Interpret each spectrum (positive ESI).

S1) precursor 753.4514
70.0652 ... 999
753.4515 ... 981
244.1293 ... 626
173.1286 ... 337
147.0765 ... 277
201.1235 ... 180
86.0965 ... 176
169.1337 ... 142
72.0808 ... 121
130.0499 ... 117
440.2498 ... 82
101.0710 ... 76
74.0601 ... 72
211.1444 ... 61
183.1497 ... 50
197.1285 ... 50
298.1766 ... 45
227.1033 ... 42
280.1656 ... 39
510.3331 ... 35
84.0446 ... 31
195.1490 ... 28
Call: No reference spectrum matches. Formula candidates: C37H66N2NaO12+ (100% of fragment height). Small ions: 173.1286 C8H17N2O2+, 169.1337 C9H17N2O+, 147.0765 C5H11N2O3+, 130.0499 C5H8NO3+, 101.0710 C4H9N2O+, 86.0965 C5H12N+, 74.0601 C3H8NO+, 72.0808 C4H10N+, 70.0652 C4H8N+. Possible markers: 86.0965 (leucine or isoleucine immonium), 70.0652 (proline immonium). Retention 4.3 min.

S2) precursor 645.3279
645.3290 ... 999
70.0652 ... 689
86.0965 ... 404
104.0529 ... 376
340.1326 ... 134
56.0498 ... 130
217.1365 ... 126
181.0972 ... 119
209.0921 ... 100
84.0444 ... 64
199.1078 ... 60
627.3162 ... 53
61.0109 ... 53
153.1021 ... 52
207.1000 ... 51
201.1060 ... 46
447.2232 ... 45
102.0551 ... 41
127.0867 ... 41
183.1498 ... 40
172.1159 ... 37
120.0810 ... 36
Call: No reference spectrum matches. Formula: undetermined. Small ions: 153.1021 C8H13N2O+, 127.0867 C6H11N2O+, 120.0810 C8H10N+, 102.0551 C4H8NO2+, 86.0965 C5H12N+, 84.0444 C4H6NO+, 70.0652 C4H8N+, 56.0498 C3H6N+. Possible markers: 86.0965 (leucine or isoleucine immonium), 70.0652 (proline immonium). Retention 4.3 min.

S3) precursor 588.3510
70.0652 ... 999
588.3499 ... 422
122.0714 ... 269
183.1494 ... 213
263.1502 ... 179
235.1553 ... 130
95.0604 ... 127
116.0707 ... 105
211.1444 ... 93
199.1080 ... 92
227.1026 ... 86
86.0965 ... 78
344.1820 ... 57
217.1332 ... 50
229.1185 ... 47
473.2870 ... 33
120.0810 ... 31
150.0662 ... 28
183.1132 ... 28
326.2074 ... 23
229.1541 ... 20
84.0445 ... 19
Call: C29H46N7O6+; most likely C29H45N7O6 as [M+H]+. No structure assigned. (p = 0.74). Retention 4.3 min.
Peak assignments: 588.3499: C29H46N7O6+ (precursor) | 263.1502: C13H19N4O2+ | 235.1553: C12H19N4O+ | 229.1185: C10H17N2O4+ | 227.1026: C10H15N2O4+ | 217.1332: C13H17N2O+ | 211.1444: C11H19N2O2+ | 199.1080: C9H15N2O3+ | 183.1494: C10H19N2O+ | 122.0714: C6H8N3+ | 116.0707: C5H10NO2+ | 95.0604: C5H7N2+ | 86.0965: C5H12N+ | 70.0652: C4H8N+

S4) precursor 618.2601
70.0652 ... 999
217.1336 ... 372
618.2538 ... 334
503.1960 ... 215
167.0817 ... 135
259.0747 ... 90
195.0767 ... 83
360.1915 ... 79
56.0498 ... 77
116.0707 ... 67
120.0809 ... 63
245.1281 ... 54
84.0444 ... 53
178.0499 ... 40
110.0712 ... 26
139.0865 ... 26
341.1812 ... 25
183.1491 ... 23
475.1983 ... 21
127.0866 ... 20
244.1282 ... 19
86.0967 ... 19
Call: C29H40N5O8S+; most likely C29H39N5O8S as [M+H]+. No structure assigned. (p = 0.74). Retention 4.3 min.
Peak assignments: 618.2538: C29H40N5O8S+ (precursor) | 503.1960: C24H31N4O6S+ | 245.1281: C14H17N2O2+ | 217.1336: C13H17N2O+ | 195.0767: C9H11N2O3+ | 178.0499: C9H8NO3+ | 167.0817: C8H11N2O2+ | 120.0809: C8H10N+ | 116.0707: C5H10NO2+ | 84.0444: C4H6NO+ | 70.0652: C4H8N+ | 56.0498: C3H6N+

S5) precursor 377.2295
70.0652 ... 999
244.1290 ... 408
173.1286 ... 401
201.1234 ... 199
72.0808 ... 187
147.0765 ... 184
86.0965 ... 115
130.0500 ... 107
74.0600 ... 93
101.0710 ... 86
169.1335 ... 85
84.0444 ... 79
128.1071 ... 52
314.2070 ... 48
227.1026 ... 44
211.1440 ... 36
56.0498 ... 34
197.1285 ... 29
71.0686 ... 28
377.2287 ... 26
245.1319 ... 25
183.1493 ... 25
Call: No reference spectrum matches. Formula: undetermined. Small ions: 173.1286 C8H17N2O2+, 169.1335 C9H17N2O+, 147.0765 C5H11N2O3+, 130.0500 C5H8NO3+, 128.1071 C7H14NO+, 101.0710 C4H9N2O+, 86.0965 C5H12N+, 84.0444 C4H6NO+, 74.0600 C3H8NO+, 72.0808 C4H10N+, 70.0652 C4H8N+. Possible markers: 70.0652 (proline immonium). Retention 4.2 min.

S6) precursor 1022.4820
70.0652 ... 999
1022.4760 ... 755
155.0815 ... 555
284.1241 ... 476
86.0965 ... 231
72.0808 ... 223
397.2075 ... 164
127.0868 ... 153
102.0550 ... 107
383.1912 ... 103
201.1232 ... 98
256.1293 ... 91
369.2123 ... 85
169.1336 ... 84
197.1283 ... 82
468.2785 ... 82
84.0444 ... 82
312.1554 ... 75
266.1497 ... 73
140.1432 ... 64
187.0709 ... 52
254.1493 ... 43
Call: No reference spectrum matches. Formula: undetermined. Small ions: 169.1336 C9H17N2O+, 155.0815 C7H11N2O2+, 140.1432 C9H18N+, 127.0868 C6H11N2O+, 102.0550 C4H8NO2+, 86.0965 C5H12N+, 84.0444 C4H6NO+, 72.0808 C4H10N+, 70.0652 C4H8N+. Possible markers: 86.0965 (leucine or isoleucine immonium), 70.0652 (proline immonium). Retention 4.3 min.

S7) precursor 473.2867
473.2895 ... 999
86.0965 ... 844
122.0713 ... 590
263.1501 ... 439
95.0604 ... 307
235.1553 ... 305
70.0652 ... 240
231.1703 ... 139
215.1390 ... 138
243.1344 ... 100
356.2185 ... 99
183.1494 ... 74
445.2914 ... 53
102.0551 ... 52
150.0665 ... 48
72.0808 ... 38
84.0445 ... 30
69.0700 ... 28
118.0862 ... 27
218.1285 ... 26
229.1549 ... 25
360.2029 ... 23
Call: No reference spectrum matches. Formula: undetermined. Small ions: 122.0713 C6H8N3+, 102.0551 C4H8NO2+, 95.0604 C5H7N2+, 86.0965 C5H12N+, 70.0652 C4H8N+. Possible markers: 86.0965 (leucine or isoleucine immonium), 70.0652 (proline immonium). Retention 4.3 min.

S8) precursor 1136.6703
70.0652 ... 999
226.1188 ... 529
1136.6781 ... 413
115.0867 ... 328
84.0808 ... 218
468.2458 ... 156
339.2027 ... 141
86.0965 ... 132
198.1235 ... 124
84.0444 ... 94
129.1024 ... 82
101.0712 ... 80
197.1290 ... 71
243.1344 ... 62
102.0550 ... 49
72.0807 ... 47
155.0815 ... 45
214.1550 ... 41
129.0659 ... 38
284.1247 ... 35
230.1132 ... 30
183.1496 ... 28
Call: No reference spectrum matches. Formula: undetermined. Small ions: 129.1024 C6H13N2O+, 115.0867 C5H11N2O+, 101.0712 C4H9N2O+, 86.0965 C5H12N+, 84.0808 C5H10N+, 84.0444 C4H6NO+, 70.0652 C4H8N+. Possible markers: 84.0808 (lysine or pipecolate immonium), 70.0652 (proline immonium). Retention 4.2 min.

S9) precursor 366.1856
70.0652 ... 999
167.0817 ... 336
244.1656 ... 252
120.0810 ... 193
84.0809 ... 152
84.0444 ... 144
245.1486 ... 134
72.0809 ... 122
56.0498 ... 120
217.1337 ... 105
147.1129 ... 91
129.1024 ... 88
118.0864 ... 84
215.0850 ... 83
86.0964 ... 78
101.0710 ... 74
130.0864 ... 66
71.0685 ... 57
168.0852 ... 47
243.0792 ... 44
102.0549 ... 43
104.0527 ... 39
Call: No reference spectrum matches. Formula candidates: C18H28N3O3S+ (89% of fragment height). Small ions: 167.0817 C8H11N2O2+, 147.1129 C6H15N2O2+, 130.0864 C6H12NO2+, 129.1024 C6H13N2O+, 120.0810 C8H10N+, 118.0864 C5H12NO2+, 101.0710 C4H9N2O+, 86.0964 C5H12N+, 84.0809 C5H10N+, 84.0444 C4H6NO+, 72.0809 C4H10N+, 70.0652 C4H8N+, 56.0498 C3H6N+. Possible markers: 120.0810 (phenylalanine immonium), 84.0809 (lysine or pipecolate immonium), 70.0652 (proline immonium). Retention 4.3 min.

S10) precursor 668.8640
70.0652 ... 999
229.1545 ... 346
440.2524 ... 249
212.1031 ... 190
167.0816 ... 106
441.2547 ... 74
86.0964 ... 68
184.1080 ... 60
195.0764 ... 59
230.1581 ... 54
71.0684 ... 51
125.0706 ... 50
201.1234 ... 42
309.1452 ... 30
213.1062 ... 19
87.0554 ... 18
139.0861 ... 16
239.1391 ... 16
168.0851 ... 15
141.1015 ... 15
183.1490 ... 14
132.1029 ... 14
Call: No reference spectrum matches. Formula: undetermined. Small ions: 167.0816 C8H11N2O2+, 86.0964 C5H12N+, 70.0652 C4H8N+. Possible markers: 70.0652 (proline immonium). Retention 4.3 min.

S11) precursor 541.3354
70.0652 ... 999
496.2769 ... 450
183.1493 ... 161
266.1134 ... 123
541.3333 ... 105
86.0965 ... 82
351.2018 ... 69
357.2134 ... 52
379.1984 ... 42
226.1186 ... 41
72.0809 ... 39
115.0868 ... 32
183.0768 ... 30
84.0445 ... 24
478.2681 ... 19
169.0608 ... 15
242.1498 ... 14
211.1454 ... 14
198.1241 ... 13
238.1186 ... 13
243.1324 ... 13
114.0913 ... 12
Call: Ion formula probably C25H45N6O7+. (p = 0.81). Retention 4.3 min.
Peak assignments: 541.3333: C25H45N6O7+ (precursor) | 496.2769: C23H38N5O7+ (loss of C2H7N) | 379.1984: C18H27N4O5+ | 357.2134: C16H29N4O5+ | 351.2018: C17H27N4O4+ | 266.1134: C12H16N3O4+ | 226.1186: C10H16N3O3+ | 183.1493: C10H19N2O+ | 86.0965: C5H12N+ | 70.0652: C4H8N+

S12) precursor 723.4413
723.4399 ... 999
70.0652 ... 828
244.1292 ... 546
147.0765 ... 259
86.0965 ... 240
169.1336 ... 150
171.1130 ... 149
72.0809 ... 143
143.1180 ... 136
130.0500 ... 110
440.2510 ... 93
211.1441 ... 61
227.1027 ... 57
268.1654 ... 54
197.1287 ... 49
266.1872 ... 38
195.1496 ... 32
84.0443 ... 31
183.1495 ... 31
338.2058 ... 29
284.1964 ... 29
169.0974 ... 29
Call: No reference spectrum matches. Formula: undetermined. Small ions: 171.1130 C8H15N2O2+, 169.1336 C9H17N2O+, 147.0765 C5H11N2O3+, 143.1180 C7H15N2O+, 130.0500 C5H8NO3+, 86.0965 C5H12N+, 72.0809 C4H10N+, 70.0652 C4H8N+. Possible markers: 86.0965 (leucine or isoleucine immonium), 70.0652 (proline immonium). Retention 4.3 min.

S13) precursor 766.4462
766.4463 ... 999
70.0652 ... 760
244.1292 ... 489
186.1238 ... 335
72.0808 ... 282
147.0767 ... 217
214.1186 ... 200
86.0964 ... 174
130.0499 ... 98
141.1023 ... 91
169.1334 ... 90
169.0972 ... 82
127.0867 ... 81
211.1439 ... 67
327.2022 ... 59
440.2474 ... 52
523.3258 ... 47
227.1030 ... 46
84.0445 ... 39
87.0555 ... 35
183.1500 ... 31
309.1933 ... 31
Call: C35H60N9O10+; most likely C35H59N9O10 as [M+H]+. No structure assigned. A better scan would help confirm this. (p = 0.77). Retention 4.3 min.
Peak assignments: 766.4463: C35H60N9O10+ (precursor) | 244.1292: C10H18N3O4+ | 227.1030: C10H15N2O4+ | 214.1186: C9H16N3O3+ | 211.1439: C11H19N2O2+ | 186.1238: C8H16N3O2+ | 183.1500: C10H19N2O+ | 169.1334: C9H17N2O+ | 169.0972: C8H13N2O2+ | 147.0767: C5H11N2O3+ | 141.1023: C7H13N2O+ | 130.0499: C5H8NO3+ | 127.0867: C6H11N2O+ | 87.0555: C3H7N2O+ | 86.0964: C5H12N+ | 84.0445: C4H6NO+ | 72.0808: C4H10N+ | 70.0652: C4H8N+

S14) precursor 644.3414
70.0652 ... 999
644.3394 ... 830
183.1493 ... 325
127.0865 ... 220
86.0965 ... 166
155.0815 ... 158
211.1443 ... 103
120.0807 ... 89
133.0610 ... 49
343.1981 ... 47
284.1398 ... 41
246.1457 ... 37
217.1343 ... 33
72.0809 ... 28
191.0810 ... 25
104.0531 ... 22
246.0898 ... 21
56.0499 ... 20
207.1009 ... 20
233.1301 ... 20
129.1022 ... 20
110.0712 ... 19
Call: Ion formula probably C31H46N7O8+. Likely class: Polypeptides. (p = 0.86). Retention 4.3 min.
Peak assignments: 644.3394: C31H46N7O8+ (precursor) | 343.1981: C15H27N4O5+ | 284.1398: C16H18N3O2+ | 211.1443: C11H19N2O2+ | 183.1493: C10H19N2O+ | 155.0815: C7H11N2O2+ | 133.0610: C4H9N2O3+ | 127.0865: C6H11N2O+ | 120.0807: C8H10N+ | 86.0965: C5H12N+ | 70.0652: C4H8N+

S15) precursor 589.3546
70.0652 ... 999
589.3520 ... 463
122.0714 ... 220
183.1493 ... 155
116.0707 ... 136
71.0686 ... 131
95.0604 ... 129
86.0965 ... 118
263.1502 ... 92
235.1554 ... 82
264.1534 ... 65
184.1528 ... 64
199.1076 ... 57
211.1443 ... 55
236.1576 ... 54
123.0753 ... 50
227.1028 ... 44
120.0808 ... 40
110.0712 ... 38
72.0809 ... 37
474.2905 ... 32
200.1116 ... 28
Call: Ion formula probably C29H46N7O6+. What was isolated is the M+1 isotope of that ion. (p = 0.73). Retention 4.3 min.

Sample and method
Species: Pseudomonas aeruginosa
Mass spectrometer: Q Exactive
Sample metadata: material: culture; medium: Lysogeny Broth (LB); strain: isolate VVP68; health: cystic fibrosis clinical isolate; extract: methanol
Project: P aeruginosa specialized metabolome
